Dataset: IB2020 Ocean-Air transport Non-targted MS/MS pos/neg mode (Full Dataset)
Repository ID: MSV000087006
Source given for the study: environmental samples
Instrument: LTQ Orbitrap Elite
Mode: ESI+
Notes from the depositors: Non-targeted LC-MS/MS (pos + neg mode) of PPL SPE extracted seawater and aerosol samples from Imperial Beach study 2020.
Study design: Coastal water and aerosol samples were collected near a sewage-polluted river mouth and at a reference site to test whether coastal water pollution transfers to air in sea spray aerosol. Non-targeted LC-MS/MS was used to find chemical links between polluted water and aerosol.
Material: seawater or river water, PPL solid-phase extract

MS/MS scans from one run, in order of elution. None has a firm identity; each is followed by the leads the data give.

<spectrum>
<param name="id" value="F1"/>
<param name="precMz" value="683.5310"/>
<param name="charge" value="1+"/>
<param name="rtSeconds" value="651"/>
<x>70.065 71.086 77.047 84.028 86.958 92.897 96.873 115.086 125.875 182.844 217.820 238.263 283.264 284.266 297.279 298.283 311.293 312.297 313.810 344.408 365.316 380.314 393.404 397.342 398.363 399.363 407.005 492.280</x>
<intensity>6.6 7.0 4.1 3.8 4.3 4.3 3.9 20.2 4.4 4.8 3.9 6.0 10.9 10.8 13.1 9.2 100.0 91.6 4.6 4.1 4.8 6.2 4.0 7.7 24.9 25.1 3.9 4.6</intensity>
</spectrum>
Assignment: Best ion formula, uncertain: C36H75O11+. This ion alone may not settle the call.

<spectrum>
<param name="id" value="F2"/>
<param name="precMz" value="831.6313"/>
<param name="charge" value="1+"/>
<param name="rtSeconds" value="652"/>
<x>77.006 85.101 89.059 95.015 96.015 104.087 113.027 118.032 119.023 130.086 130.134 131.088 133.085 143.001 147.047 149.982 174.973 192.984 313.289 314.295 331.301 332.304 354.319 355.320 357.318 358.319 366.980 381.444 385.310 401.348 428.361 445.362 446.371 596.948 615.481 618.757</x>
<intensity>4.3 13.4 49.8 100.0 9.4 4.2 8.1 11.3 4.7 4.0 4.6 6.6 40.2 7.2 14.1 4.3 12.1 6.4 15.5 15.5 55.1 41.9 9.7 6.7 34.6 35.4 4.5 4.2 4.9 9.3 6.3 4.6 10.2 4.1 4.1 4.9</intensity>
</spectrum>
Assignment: By mass alone: 133.085 C6H13O3+, 89.059 C4H9O2+, 85.101 C6H13+. Possible markers: 133.085 (polyethylene glycol unit), 89.059 (polyethylene glycol unit). No confident formula. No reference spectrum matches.

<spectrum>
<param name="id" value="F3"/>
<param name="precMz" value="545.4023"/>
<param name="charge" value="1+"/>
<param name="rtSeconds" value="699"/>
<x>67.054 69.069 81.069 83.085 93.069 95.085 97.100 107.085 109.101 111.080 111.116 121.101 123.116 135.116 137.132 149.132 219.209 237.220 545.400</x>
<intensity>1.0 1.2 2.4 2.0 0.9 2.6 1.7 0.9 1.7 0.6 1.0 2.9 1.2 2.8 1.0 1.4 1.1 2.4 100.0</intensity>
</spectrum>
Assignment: Ion C28H58NaO8+, likely [M+Na]+ of C28H58O8; structure open. This ion alone may not settle the call. Confidence 0.82.
Annotated peaks: m/z 67.054 C5H7+ | m/z 69.069 C5H9+ | m/z 81.069 C6H9+ | m/z 83.085 C6H11+ | m/z 93.069 C7H9+ | m/z 95.085 C7H11+ | m/z 97.100 C7H13+ | m/z 107.085 C8H11+ | m/z 109.101 C8H13+ | m/z 111.080 C7H11O+ | m/z 111.116 C8H15+ | m/z 121.101 C9H13+ | m/z 123.116 C9H15+ | m/z 135.116 C10H15+ | m/z 137.132 C10H17+ | m/z 149.132 C11H17+ | m/z 219.209 C16H27+ | m/z 237.220 C16H29O+ | m/z 545.400 C28H58NaO8+ precursor

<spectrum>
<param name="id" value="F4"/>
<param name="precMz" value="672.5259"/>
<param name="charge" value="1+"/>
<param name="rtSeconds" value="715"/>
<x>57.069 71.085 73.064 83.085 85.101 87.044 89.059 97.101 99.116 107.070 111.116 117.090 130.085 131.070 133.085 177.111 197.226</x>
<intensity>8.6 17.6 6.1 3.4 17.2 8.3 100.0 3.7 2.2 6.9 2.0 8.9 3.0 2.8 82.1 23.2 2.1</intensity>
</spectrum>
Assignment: [M+NH4]+ of C34H70O11; a weak lead is CCCCCCCCCCCCCCOCCOCCOCCOCCOCCOCCOCCOCCOCCOCCO or something close to it. Confidence 0.53.
Ranked candidates for C34H70O11 [M+NH4]+: CCCCCCCCCCCCCCOCCOCCOCCOCCOCCOCCOCCOCCOCCOCCO, p=36% | not listed, p=64%
Annotated peaks: m/z 57.069 C4H9+ | m/z 71.085 C5H11+ | m/z 73.064 C4H9O+ | m/z 85.101 C6H13+ | m/z 87.044 C4H7O2+ | m/z 89.059 C4H9O2+ | m/z 107.070 C4H11O3+ | m/z 117.090 C6H13O2+ | m/z 133.085 C6H13O3+ | m/z 177.111 C8H17O4+

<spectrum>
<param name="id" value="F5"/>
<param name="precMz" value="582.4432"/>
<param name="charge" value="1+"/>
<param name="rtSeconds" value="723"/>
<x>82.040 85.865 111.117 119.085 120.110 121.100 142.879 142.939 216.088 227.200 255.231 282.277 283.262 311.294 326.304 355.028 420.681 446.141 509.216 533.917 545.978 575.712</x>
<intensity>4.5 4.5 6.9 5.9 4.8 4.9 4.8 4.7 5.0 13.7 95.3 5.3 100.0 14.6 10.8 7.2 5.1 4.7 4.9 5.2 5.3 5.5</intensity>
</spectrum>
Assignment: By mass alone: 119.085 C9H11+, 111.117 C8H15+. Ranked ion formulas (unconfirmed): C37H61NO2P+ 0.15. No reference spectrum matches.

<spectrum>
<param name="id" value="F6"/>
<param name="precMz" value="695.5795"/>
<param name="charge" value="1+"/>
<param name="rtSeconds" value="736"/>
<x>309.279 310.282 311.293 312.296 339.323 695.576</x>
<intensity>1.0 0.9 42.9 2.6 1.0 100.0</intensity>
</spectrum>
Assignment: Ranked ion formulas (unconfirmed): C46H79O2S+ 0.69. If right, neutral C46H78O2S, [M+H]+. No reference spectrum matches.

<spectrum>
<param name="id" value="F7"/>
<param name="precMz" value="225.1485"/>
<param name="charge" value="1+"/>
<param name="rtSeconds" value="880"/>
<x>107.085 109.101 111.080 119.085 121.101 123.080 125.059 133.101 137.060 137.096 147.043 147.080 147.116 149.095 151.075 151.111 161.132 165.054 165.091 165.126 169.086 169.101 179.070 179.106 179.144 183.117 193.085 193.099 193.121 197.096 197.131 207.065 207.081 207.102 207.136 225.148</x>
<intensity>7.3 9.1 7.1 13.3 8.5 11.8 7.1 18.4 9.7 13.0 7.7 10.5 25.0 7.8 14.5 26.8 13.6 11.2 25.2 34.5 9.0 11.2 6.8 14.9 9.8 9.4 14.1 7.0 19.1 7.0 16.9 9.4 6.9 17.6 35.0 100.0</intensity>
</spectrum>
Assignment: Likely Methyl jasmonate, CCC=CCC1C(=O)CCC1CC(=O)OC (C13H20O3, [M+H]+). Confidence 0.78.
Ranked candidates for C13H20O3 [M+H]+: Methyl jasmonate, CCC=CCC1C(=O)CCC1CC(=O)OC, p=78% | 2-[(1R,2R)-2-[(Z)-hex-2-enyl]-3-oxocyclopentyl]acetic acid, CCCC=CCC1C(=O)CCC1CC(=O)O, p=3% | not listed, p=19%
Annotated peaks: m/z 107.085 C8H11+ | m/z 109.101 C8H13+ | m/z 111.080 C7H11O+ | m/z 119.085 C9H11+ | m/z 121.101 C9H13+ | m/z 123.080 C8H11O+ | m/z 125.059 C7H9O2+ | m/z 133.101 C10H13+ | m/z 137.060 C8H9O2+ | m/z 137.096 C9H13O+ | m/z 147.080 C10H11O+ | m/z 147.116 C11H15+ | m/z 149.095 C10H13O+ | m/z 151.075 C9H11O2+ | m/z 151.111 C10H15O+ from *C1CCC(=O)C1CC=CCC | m/z 161.132 C12H17+ | m/z 165.091 C10H13O2+ | m/z 165.126 C11H17O+ from *CC1CCC(=O)C1CC=CCC | m/z 169.086 C9H13O3+ from *CC1C(=O)CCC1CC(=O)OC | m/z 179.106 C11H15O2+ | m/z 193.121 C12H17O2+ | m/z 207.136 C13H19O2+ | m/z 225.148 C13H21O3+ precursor
